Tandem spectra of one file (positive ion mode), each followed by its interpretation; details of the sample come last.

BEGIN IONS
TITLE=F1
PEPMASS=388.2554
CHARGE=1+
89.0598 100 C4H9O2+ from *CCOCCO
133.0860 60 C6H13O3+ from *CCOCCOCCO
140.0682 4
177.1125 21 C8H17O4+ from *CCOCCOCCOCCO
365.9805 5
371.2267 16 C16H35O9+ (loss of NH3)
END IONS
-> Likely Octaethylene glycol, OCCOCCOCCOCCOCCOCCOCCOCCO (C16H34O9, [M+NH4]+). Class: Organooxygen compounds. Eluted at 1.8 min.
Candidates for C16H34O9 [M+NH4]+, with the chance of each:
Octaethylene glycol, OCCOCCOCCOCCOCCOCCOCCOCCO, p=74%
not listed, p=26%

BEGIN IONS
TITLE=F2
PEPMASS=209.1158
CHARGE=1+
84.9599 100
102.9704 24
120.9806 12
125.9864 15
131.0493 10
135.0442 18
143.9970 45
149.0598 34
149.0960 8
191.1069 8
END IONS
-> Ion formula probably C10H18NaO3+. This spectrum alone may not be enough to confirm it. Some main peaks are unassigned, so the spectrum may be mixed. Eluted at 1.8 min.

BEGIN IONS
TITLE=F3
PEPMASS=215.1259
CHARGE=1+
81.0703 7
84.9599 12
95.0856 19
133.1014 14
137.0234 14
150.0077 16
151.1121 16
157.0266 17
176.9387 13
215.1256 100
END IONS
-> Ion formula probably C9H20NaO4+. Another ion of the same compound would help confirm this. Eluted at 1.7 min.

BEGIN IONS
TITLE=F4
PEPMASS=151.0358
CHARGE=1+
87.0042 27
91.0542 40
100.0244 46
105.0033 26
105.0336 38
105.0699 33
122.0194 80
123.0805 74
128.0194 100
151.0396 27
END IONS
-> Unassigned. Eluted at 1.8 min.

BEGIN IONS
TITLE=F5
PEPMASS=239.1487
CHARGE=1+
67.0549 7 C5H7+
89.0598 100 C4H9O2+
109.1018 7 C8H13+
119.0861 8 C9H11+
133.0857 37 C6H13O3+
134.0971 8
193.1231 8
195.1229 8 C8H19O5+ (loss of C2H4O)
221.1179 8
221.1539 14
END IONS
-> Tentatively pentaethylene glycol, OCCOCCOCCOCCOCCO (C10H22O6, [M+H]+). Eluted at 1.7 min.
Candidates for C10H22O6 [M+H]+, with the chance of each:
pentaethylene glycol, OCCOCCOCCOCCOCCO, p=52%
not listed, p=48%

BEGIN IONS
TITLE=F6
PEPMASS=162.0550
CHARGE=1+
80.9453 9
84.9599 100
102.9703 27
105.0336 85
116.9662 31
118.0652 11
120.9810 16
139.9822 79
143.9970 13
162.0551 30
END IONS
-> Ion formula probably C9H8NO2+. Some main peaks are unassigned, so the spectrum may be mixed. Eluted at 1.8 min.

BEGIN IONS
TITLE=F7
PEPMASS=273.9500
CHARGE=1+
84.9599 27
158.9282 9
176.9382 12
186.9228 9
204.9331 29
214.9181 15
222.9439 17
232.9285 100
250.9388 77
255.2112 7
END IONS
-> Reads as inorganic or metal-containing ion. Eluted at 1.8 min.

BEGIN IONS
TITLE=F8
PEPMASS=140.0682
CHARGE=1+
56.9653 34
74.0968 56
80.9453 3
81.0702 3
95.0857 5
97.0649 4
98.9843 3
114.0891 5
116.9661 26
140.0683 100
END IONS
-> Ion formula probably C5H11NNaO2+. This spectrum alone may not be enough to confirm it. Some main peaks are unassigned, so the spectrum may be mixed. Eluted at 1.7 min.

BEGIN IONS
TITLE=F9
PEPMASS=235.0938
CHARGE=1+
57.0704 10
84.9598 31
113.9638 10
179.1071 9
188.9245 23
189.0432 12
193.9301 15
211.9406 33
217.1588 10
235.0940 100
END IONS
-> Ion formula probably C11H16NaO4+. This scan alone may not settle the call. Eluted at 1.8 min.

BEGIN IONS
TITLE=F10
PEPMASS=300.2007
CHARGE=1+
57.0704 11 C4H9+
81.0702 6 C6H9+
89.0599 100 C4H9O2+ from *CCOCCO
95.0857 13 C7H11+
133.0860 59 C6H13O3+ from *CCOCCOCCO
177.1127 13
210.0439 19
236.0233 17
254.0330 35
283.1750 37 C12H27O7+ (loss of NH3)
END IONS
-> Likely Hexaethylene glycol, OCCOCCOCCOCCOCCOCCO (C12H26O7, [M+NH4]+). Class: Organooxygen compounds. Eluted at 1.7 min.
Candidates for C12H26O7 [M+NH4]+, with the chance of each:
Hexaethylene glycol, OCCOCCOCCOCCOCCOCCO, p=79%
not listed, p=21%

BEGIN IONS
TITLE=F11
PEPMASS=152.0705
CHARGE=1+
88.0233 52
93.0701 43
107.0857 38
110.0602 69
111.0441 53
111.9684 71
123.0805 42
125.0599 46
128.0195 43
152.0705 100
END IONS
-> The ion is C8H10NO2+. Eluted at 1.8 min.

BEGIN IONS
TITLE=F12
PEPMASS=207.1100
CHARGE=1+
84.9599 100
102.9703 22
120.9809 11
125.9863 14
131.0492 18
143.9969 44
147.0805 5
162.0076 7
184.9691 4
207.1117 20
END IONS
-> Ion formula probably C9H16N2NaO2+. Another ion of the same compound would help confirm this. Some main peaks are unassigned, so the spectrum may be mixed. Eluted at 1.8 min.

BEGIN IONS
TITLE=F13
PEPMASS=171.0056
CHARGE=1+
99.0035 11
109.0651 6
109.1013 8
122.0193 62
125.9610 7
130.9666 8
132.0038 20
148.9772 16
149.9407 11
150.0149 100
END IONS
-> Reads as inorganic or metal-containing ion. This scan alone may not settle the call. Eluted at 1.8 min.

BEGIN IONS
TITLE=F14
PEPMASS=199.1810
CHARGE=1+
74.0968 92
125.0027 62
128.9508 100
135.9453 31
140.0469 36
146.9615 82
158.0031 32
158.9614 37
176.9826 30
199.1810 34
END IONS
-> Ion formula probably C11H23N2O+. This scan alone may not settle the call. Some main peaks are unassigned, so the spectrum may be mixed. Eluted at 1.8 min.

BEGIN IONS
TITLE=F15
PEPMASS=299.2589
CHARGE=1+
57.0705 41 C4H9+
71.0860 48 C5H11+
81.0701 51 C6H9+
83.0859 44 C6H11+
89.0598 100
97.1013 41 C7H13+
133.0861 54
210.0443 48
254.0337 58
283.1741 49
END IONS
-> C18H35O3+; most likely C18H34O3 as [M+H]+. No structure assigned. Eluted at 1.8 min.
Candidates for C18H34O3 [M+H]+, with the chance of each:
FA 18:1+1O, CCCCCCCCC1OC1CCCCCCCC(=O)O, p=6%
10-Oxooctadecanoic acid, CCCCCCCCC(=O)CCCCCCCCC(=O)O, p=4%
not listed, p=90%

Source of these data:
Instrument: Q Exactive
Study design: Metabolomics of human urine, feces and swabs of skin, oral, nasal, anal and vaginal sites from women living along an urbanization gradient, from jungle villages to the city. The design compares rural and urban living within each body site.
Run type: blank
Method: C18 positive ESI, Q Exactive
Title: Amerindians UrbanizationGradient
